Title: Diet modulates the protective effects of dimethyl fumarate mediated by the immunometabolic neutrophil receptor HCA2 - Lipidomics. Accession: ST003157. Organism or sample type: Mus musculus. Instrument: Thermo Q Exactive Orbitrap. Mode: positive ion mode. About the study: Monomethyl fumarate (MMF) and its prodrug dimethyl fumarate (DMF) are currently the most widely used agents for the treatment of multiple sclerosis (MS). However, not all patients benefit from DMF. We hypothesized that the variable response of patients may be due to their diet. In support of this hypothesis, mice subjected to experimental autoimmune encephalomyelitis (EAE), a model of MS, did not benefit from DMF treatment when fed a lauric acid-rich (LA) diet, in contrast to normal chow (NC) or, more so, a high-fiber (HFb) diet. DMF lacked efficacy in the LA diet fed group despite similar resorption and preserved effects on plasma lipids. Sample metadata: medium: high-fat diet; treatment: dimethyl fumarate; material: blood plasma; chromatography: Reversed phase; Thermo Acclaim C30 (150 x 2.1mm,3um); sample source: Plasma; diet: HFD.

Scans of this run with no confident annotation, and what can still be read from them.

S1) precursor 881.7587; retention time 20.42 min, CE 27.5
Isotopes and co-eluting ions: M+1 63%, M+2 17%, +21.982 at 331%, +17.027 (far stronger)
95.086:100[C7H11+] 599.506:88[C39H67O4+] 81.070:75[C6H9+] 881.762:56[C57H101O6+ precursor] 109.102:55[C8H13+] 67.055:52[C5H7+] 83.086:51[C6H11+] 121.102:49[C9H13+] 97.102:47[C7H13+] 339.291:42[C21H39O3+] 135.117:41[C10H15+] 525.471:38[C36H61O2+] 69.070:37[C5H9+] 543.480:37[C36H63O3+] 261.222:34[C18H29O+] 123.117:33[C9H15+] 149.133:33[C11H17+] 91.949:28
Assignment: Best ion formula, uncertain: C57H101O6+.

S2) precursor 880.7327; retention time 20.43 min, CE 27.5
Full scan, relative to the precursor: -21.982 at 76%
880.738:100[C54H99NNaO6+ precursor] 599.495:11[C38H65NO4+•] 624.497:8[C38H67NNaO4+] 578.518:8 600.496:8 598.490:8 91.953:8 81.070:7[C6H9+] 577.515:7[C35H70NaO4+] 95.086:7[C7H11+] 602.515:6 576.512:5[C38H67NNaO+] 83.086:5[C6H11+] 97.860:5 623.499:5[C39H68NaO4+] 109.102:5[C8H13+] 601.513:3[C38H67NO4+•] 107.086:3[C8H11+]
Assignment: Best ion formula, uncertain: C54H99NNaO6+. Another ion of the same compound would help confirm this. Confidence 0.79.

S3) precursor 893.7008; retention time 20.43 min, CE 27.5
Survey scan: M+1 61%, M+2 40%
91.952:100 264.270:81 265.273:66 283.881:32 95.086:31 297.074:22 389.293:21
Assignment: Best ion formula, uncertain: C55H98KO6+. Another ion of the same compound would help confirm this. Some main peaks are unassigned, so the spectrum may be mixed.

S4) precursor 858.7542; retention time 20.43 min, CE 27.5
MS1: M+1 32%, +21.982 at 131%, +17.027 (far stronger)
91.952:100 95.086:80[C7H11+] 81.070:77[C6H9+] 71.086:66[C5H11+] 67.054:60[C5H7+] 537.486:58[C34H65O4+] 601.510:55[C38H67NO4+•] 109.102:52[C8H13+] 83.086:48[C6H11+] 85.102:45[C6H13+] 121.102:45[C9H13+] 97.102:35[C7H13+] 69.070:33[C5H9+] 858.763:30[C54H100NO6+ precursor] 314.274:29 133.101:28[C10H13+] 600.509:28[C39H68O4+•] 203.182:28[C15H23+]
Assignment: Best ion formula, uncertain: C54H100NO6+. Confidence 0.74.

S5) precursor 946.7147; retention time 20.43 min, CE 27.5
878.733:100 81.070:22[C6H9+] 95.086:21[C7H11+] 119.086:20[C9H11+] 91.949:18 203.181:16[C15H23+] 93.070:16[C7H9+] 91.055:15[C7H7+] 133.102:15[C10H13+] 67.055:15[C5H7+] 339.290:15[C21H39O3+] 625.515:14 121.102:13[C9H13+] 105.070:13[C8H9+] 79.054:11[C6H7+] 109.102:10[C8H13+] 147.117:10[C11H15+] 131.086:10[C10H11+]
Assignment: C52H100NO13+; most likely C52H99NO13 as [M+H]+. No structure assigned. This scan alone may not settle the call. Confidence 0.75. The spectrum may be mixed.

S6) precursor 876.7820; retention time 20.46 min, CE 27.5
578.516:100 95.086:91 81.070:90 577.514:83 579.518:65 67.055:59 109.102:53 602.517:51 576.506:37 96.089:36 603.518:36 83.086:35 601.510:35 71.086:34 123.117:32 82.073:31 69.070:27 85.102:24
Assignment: Small ions: 123.117 C9H15+, 109.102 C8H13+, 95.086 C7H11+, 85.102 C6H13+, 83.086 C6H11+, 81.070 C6H9+, 71.086 C5H11+, 69.070 C5H9+, 67.055 C5H7+.

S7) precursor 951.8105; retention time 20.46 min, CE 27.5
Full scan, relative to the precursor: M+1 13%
95.086:100[C7H11+] 81.070:100[C6H9+] 67.055:77[C5H7+] 109.102:64[C8H13+] 121.102:55[C9H13+] 93.070:52[C7H9+] 83.086:51[C6H11+] 603.528:50[C41H67N2O+] 107.086:45[C8H11+] 69.070:45[C5H9+] 135.117:39[C10H15+] 96.089:38 97.102:38[C7H13+] 79.054:35[C6H7+] 91.055:35[C7H7+] 604.529:33[C38H70NO4+] 123.117:33[C9H15+] 82.073:32
Assignment: Best ion formula, uncertain: C60H107N2O6+. Another ion of the same compound would help confirm this. Confidence 0.89.

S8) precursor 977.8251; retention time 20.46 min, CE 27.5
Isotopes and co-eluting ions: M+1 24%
95.086:100[C7H11+] 81.070:98[C6H9+] 121.102:59[C9H13+] 93.070:58[C7H9+] 119.086:56[C9H11+] 91.055:49[C7H7+] 109.102:47[C8H13+] 105.070:43[C8H9+] 83.086:40[C6H11+] 91.953:39 203.180:38[C15H23+] 107.086:35[C8H11+] 79.055:35[C6H7+] 131.086:35[C10H11+] 135.117:34[C10H15+] 69.070:33[C5H9+] 133.102:33[C10H13+] 82.074:28
Assignment: Best ion formula, uncertain: C62H109N2O6+. Another ion of the same compound would help confirm this. Confidence 0.50.

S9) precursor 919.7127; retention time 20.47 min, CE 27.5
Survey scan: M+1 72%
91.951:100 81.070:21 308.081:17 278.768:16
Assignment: Best ion formula, uncertain: C57H100KO6+. Another ion of the same compound would help confirm this. Some main peaks are unassigned, so the spectrum may be mixed.

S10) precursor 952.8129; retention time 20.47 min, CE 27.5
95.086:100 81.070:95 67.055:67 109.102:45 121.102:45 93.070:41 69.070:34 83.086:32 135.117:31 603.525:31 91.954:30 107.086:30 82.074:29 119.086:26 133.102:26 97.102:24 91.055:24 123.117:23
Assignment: Small ions: 135.117 C10H15+, 133.102 C10H13+, 123.117 C9H15+, 121.102 C9H13+, 119.086 C9H11+, 109.102 C8H13+, 107.086 C8H11+, 97.102 C7H13+, 95.086 C7H11+, 93.070 C7H9+, 91.055 C7H7+, 83.086 C6H11+, 81.070 C6H9+, 69.070 C5H9+, 67.055 C5H7+.

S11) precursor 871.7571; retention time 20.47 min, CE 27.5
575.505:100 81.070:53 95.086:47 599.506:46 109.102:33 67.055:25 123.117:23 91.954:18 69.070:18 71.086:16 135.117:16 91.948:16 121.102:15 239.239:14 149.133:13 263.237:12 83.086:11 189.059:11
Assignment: Best ion formula, uncertain: C55H100NO6+.

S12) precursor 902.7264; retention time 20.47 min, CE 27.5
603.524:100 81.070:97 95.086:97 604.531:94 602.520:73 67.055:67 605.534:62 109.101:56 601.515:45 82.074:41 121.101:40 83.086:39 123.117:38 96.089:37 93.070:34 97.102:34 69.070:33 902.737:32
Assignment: Best ion formula, uncertain: C57H98NaO6+. Likely class: Glycerolipids. What was isolated is the M+1 isotope of that ion. Confidence 0.80. The spectrum may be mixed.

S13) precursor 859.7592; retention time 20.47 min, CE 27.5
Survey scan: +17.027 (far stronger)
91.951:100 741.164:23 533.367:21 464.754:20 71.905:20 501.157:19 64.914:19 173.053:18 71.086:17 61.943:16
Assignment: Best ion formula, uncertain: C54H100NO6+. What was isolated is the M+1 isotope of that ion.

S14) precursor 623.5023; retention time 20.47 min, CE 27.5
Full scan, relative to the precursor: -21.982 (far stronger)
91.951:100 95.086:41[C7H11+] 93.070:31[C7H9+] 83.086:24[C6H11+] 109.102:24[C8H13+] 81.070:24[C6H9+] 119.086:23[C9H11+] 91.055:22[C7H7+] 55.055:21[C4H7+] 67.055:20[C5H7+] 107.086:20[C8H11+] 167.927:18 71.086:18[C5H11+] 582.801:18 69.070:18[C5H9+] 97.102:18[C7H13+] 358.037:17
Assignment: Ion formula C41H67O4+; adduct and structure open. This scan alone may not settle the call. Confidence 0.97.

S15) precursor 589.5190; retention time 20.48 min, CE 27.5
91.950:100 81.070:88[C6H9+] 95.086:78[C7H11+] 97.101:55[C7H13+] 69.070:50[C5H9+] 589.521:49[C38H69O4+ precursor] 109.102:48[C8H13+] 83.086:47[C6H11+] 67.054:35[C5H7+] 121.102:30[C9H13+] 71.086:29[C5H11+] 318.020:28 93.070:27[C7H9+] 505.044:26 57.070:26[C4H9+] 537.627:26 313.375:24 221.072:24
Assignment: Ion formula C38H69O4+; adduct and structure open. Likely class: Glycerolipids. Confidence 0.95.

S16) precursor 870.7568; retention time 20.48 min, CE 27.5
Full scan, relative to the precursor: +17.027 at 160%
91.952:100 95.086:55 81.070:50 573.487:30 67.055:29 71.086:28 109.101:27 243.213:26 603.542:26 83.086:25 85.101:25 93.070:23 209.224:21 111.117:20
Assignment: Small ions: 111.117 C8H15+, 95.086 C7H11+, 93.070 C7H9+, 85.101 C6H13+, 83.086 C6H11+, 81.070 C6H9+, 71.086 C5H11+, 67.055 C5H7+.

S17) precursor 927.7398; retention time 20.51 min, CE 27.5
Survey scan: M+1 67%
927.745:100[C59H100NaO6+ precursor] 671.502:20[C43H68NaO4+] 81.070:19[C6H9+] 95.086:19[C7H11+] 67.055:14[C5H7+] 91.952:13 597.485:12 109.102:10[C8H13+] 647.503:9 83.086:9[C6H11+] 121.102:9[C9H13+] 69.070:8[C5H9+] 575.507:8 93.070:8[C7H9+] 649.521:7 107.086:6[C8H11+] 353.248:6 123.118:6[C9H15+]
Assignment: C59H100NaO6+; most likely C59H100O6 as [M+Na]+. No structure assigned. Likely class: Glycerolipids. Confidence 0.89.

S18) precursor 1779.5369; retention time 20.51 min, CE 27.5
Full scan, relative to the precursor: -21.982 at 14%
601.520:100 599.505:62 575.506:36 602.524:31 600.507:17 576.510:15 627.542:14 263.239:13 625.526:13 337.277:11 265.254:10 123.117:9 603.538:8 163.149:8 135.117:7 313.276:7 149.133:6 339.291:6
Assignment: Ion formula C114H204NO12+; adduct and structure open. Another ion of the same compound would help confirm this. Some main peaks are unassigned, so the spectrum may be mixed.

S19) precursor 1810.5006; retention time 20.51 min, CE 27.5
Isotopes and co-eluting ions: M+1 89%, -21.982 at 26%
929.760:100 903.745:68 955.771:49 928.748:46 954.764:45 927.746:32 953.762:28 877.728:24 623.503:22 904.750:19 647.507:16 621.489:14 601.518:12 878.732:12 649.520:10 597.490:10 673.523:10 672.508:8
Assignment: Best ion formula, uncertain: C118H201O12+. Another ion of the same compound would help confirm this. Some main peaks are unassigned, so the spectrum may be mixed.

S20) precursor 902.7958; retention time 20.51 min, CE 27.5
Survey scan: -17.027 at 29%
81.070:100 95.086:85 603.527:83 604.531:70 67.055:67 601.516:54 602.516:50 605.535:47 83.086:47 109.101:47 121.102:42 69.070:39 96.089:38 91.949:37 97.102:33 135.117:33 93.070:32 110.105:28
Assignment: Small ions: 135.117 C10H15+, 121.102 C9H13+, 109.101 C8H13+, 97.102 C7H13+, 95.086 C7H11+, 93.070 C7H9+, 83.086 C6H11+, 81.070 C6H9+, 69.070 C5H9+, 67.055 C5H7+.

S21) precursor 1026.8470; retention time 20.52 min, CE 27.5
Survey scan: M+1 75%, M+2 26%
81.070:100[C6H9+] 95.086:95[C7H11+] 91.055:68[C7H7+] 93.070:67[C7H9+] 105.071:62[C8H9+] 131.086:56[C10H11+] 133.101:56[C10H13+] 121.102:52[C9H13+] 119.086:50[C9H11+] 109.102:48[C8H13+] 79.054:47[C6H7+] 651.541:39 107.086:36[C8H11+] 203.180:35[C15H23+] 91.951:35 145.102:34[C11H13+] 147.117:31[C11H15+] 117.070:30[C9H9+]
Assignment: Best ion formula, uncertain: C67H112NO6+. Confidence 0.79.

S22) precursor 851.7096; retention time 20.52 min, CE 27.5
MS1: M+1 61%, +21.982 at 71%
851.713:100[C53H96NaO6+ precursor] 91.954:22 595.471:22[C37H64NaO4+] 91.948:16 573.487:13 571.472:7 569.462:6[C37H61O4+] 95.086:6[C7H11+] 551.505:6 549.486:5 282.007:5 163.150:5 597.486:4 384.044:4 511.419:4[C34H55O3+] 431.742:4 118.945:4 78.898:4
Assignment: Best ion formula, uncertain: C53H96NaO6+. Likely class: Glycerolipids. This scan alone may not settle the call. Confidence 0.84.

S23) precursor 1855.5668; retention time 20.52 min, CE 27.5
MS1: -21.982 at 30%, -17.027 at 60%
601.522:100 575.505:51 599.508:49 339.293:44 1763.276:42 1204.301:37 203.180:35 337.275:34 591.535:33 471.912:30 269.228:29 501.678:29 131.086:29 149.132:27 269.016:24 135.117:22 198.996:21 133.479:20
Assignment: Best ion formula, uncertain: C120H208NO12+. Another ion of the same compound would help confirm this. Some main peaks are unassigned, so the spectrum may be mixed.

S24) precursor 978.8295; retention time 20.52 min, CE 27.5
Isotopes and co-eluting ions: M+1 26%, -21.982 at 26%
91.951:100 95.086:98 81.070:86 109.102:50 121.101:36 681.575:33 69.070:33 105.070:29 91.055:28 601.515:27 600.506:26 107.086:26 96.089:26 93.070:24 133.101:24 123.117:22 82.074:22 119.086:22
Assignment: Best ion formula, uncertain: C63H110NO6+. What was isolated is the M+2 isotope of that ion. Confidence 0.77.

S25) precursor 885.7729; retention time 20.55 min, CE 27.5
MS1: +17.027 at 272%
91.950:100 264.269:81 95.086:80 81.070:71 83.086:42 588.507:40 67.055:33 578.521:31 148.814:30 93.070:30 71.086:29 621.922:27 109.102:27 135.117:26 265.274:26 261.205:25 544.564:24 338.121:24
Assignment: Best ion formula, uncertain: C56H102NO6+. What was isolated is the M+1 isotope of that ion. Confidence 0.79.
